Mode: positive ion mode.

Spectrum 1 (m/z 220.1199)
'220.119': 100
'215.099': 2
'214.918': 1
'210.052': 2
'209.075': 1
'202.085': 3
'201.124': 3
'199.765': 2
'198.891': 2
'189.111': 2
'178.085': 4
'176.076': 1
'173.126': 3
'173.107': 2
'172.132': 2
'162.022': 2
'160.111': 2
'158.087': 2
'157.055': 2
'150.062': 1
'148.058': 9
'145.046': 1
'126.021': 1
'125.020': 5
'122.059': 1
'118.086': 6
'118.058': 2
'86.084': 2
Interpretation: Composition C10H14N5O+; not identified further. A better scan would help confirm this. Retention time: 0.4 min.

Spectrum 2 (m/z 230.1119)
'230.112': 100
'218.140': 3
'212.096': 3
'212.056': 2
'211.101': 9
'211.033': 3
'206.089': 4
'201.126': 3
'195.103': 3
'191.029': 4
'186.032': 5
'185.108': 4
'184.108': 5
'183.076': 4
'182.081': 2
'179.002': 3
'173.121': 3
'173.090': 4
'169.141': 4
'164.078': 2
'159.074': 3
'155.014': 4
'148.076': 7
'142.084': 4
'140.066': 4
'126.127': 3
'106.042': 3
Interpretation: Neutral losses: CH2O2 to 184.108. Retention time: 0.4 min.

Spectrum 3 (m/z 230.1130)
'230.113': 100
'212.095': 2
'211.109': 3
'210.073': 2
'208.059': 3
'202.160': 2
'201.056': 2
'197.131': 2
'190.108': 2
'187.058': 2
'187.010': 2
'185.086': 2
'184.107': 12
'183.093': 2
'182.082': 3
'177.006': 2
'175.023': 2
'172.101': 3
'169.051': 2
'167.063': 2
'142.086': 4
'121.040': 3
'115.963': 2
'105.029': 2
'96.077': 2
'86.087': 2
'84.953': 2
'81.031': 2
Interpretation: Ranked ion formulas (unconfirmed): C9H16N3O4+ (40% of fragment height). Neutral losses: CH2O2 to 184.107. Retention time: 0.4 min.

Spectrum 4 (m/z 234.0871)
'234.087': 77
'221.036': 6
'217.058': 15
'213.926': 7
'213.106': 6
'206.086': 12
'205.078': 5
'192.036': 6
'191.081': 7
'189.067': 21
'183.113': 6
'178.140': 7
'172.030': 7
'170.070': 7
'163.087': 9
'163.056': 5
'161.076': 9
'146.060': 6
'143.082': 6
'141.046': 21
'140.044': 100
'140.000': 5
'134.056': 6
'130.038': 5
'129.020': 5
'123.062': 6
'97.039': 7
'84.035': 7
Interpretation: Ion formula probably C11H12N3O3+. Estimated probability 0.55. Retention time: 0.5 min.
Peaks: m/z 234.087 precursor; m/z 217.058 C11H9N2O3+; m/z 191.081 C10H11N2O2+; m/z 189.067 C10H9N2O2+; m/z 170.070 C10H8N3+; m/z 163.087 C9H11N2O+; m/z 146.060 C9H8NO+; m/z 140.044 C5H6N3O2+; m/z 134.056 C3H8N3O3+; m/z 130.038 C7H4N3+; m/z 97.039 C4H5N2O+

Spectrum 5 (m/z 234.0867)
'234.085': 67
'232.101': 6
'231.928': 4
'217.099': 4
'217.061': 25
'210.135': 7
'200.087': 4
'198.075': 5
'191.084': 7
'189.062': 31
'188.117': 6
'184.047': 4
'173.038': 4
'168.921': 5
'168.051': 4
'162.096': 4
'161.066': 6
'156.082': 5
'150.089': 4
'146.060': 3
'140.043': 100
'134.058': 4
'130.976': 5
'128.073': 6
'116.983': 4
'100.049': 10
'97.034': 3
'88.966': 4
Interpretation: Neutral losses: NH3 to 217.061. Low-mass fragments fit 100.049 C3H6N3O+. Retention time: 0.5 min.

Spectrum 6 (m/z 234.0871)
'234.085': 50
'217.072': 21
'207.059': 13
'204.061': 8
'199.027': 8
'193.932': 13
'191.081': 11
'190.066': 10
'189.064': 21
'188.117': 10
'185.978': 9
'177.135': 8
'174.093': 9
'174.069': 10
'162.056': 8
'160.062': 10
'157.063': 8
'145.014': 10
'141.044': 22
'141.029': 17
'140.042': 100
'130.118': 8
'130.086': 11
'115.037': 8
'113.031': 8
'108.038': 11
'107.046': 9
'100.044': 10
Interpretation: Neutral losses: HNCO to 191.081, CH3NO to 189.064. Retention time: 0.5 min.

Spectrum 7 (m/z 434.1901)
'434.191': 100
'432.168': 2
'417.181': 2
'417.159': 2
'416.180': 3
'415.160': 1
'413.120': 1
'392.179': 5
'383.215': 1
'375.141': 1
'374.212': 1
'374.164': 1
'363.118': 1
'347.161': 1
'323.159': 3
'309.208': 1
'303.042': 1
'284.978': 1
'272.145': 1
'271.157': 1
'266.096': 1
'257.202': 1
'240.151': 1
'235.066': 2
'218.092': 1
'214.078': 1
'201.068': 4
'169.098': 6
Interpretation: Ranked ion formulas (unconfirmed): C19H29N3NaO7+ (85% of fragment height); C22H26F2N3O4+ (89% of fragment height). Neutral losses: NH3 to 417.159, H2O to 416.180, C2H2O to 392.179. Retention time: 0.5 min.

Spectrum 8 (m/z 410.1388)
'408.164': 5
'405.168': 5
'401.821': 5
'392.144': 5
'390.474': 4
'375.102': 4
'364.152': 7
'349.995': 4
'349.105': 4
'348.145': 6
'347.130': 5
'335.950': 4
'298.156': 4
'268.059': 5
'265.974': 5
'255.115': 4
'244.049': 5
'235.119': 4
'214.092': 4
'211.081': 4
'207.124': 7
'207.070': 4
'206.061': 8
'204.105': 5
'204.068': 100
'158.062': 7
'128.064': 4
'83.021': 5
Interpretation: Ranked ion formulas (unconfirmed): C18H24N3O6S+ (75% of fragment height). Retention time: 0.6 min.

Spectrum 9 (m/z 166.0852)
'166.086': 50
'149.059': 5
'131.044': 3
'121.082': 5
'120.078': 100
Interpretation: Ion formula probably C9H12NO2+. A better scan would help confirm this. Retention time: 0.6 min.

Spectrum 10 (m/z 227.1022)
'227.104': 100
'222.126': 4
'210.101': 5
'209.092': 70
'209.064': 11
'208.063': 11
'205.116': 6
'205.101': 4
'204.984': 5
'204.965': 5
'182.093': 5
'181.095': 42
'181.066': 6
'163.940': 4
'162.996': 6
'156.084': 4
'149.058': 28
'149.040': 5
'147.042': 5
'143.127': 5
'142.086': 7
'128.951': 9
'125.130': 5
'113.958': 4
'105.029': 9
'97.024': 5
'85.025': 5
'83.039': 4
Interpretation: Ion formula probably C10H15N2O4+. Estimated probability 0.84. Retention time: 0.7 min.
Structure candidates for C10H14N2O4 [M+H]+, most likely first: Carbidopa, CC(Cc1ccc(O)c(O)c1)(NN)C(=O)O, p=0.07; Cyclo(Pro-Glu), O=C(O)CCC1NC(=O)C2CCCN2C1=O, p=0.04; not listed, p=0.89
Peaks: m/z 227.104 precursor; m/z 209.092 C10H13N2O3+; m/z 181.095 C9H13N2O2+; m/z 149.058 C9H9O2+; m/z 147.042 C9H7O2+; m/z 142.086 C7H12NO2+; m/z 105.029 C2H5N2O3+

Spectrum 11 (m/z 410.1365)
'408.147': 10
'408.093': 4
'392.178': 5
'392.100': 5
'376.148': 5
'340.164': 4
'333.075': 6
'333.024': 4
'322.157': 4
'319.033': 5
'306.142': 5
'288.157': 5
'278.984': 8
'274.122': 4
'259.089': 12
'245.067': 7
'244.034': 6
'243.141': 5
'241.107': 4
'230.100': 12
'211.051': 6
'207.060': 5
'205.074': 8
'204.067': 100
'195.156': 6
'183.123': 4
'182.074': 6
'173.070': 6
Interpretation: Ranked ion formulas (unconfirmed): C18H24N3O6S+ (87% of fragment height). Retention time: 0.7 min.

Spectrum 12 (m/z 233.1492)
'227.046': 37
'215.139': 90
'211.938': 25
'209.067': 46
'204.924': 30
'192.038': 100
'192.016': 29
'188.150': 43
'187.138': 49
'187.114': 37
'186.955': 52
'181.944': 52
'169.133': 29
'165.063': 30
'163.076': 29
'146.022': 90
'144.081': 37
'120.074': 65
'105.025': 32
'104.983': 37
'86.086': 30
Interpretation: Ion formula probably C10H21N2O4+. A better scan would help confirm this. Retention time: 0.8 min.

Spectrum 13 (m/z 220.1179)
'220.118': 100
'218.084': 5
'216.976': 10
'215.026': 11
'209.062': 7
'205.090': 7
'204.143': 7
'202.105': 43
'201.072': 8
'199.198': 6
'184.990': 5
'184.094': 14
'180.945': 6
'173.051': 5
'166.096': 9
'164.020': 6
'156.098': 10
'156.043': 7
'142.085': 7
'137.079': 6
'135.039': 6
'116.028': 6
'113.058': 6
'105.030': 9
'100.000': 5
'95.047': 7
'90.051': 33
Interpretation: Ion C9H18NO5+, likely [M+H]+ of C9H17NO5; structure open. Retention time: 0.9 min.

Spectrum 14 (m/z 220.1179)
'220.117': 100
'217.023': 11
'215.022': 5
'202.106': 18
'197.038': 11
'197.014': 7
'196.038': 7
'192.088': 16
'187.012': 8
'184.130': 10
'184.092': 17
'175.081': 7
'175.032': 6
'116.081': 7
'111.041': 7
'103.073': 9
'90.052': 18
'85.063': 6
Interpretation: Ion C9H18NO5+, likely [M+H]+ of C9H17NO5; structure open. Retention time: 0.9 min.

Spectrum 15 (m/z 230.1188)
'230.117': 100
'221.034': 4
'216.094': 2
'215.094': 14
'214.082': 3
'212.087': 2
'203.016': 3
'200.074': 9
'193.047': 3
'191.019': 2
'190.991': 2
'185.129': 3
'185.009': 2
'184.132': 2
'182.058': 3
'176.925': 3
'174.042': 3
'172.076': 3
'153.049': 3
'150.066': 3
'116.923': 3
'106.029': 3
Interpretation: Ion formula probably C14H16NO2+. The call may need more than this one scan. Retention time: 1.1 min.

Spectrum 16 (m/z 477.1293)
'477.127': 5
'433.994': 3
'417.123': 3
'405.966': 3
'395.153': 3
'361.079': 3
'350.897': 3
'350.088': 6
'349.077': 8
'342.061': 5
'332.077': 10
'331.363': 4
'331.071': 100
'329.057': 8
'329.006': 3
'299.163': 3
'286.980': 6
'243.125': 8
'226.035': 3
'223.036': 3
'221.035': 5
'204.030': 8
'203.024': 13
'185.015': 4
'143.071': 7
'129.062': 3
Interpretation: Likely metal adduct ion. A better scan would help confirm this. Estimated probability 0.67. Retention time: 1.1 min.

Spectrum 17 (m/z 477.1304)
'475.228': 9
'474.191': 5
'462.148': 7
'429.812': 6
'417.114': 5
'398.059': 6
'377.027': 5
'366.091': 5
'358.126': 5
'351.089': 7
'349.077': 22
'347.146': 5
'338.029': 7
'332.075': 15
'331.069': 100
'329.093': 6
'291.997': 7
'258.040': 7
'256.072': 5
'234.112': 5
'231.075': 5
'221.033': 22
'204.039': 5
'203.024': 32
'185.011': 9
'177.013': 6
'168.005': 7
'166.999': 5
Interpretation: Likely metal adduct ion. A better scan would help confirm this. Estimated probability 0.64. Retention time: 1.1 min.

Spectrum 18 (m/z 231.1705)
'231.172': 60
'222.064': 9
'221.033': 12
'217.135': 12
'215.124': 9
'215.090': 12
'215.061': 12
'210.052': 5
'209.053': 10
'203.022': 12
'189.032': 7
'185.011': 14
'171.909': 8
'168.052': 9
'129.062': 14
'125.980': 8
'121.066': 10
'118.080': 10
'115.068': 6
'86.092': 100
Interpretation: Ion formula probably C11H23N2O3+. A better scan would help confirm this. Retention time: 1.1 min.

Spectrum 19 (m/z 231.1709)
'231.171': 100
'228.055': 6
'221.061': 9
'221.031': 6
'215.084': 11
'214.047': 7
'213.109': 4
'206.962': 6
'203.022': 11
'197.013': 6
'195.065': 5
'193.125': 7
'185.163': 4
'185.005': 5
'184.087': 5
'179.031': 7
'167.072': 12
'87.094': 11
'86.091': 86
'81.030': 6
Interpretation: Ion formula probably C11H23N2O3+. A better scan would help confirm this. Retention time: 1.2 min.

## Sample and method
Sample origin: Homo sapiens
Acquired on: maXis
Study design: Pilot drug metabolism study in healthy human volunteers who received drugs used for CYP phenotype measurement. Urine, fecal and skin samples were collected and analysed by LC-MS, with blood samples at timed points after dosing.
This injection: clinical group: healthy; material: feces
Title: DrugMetabolism
Tags: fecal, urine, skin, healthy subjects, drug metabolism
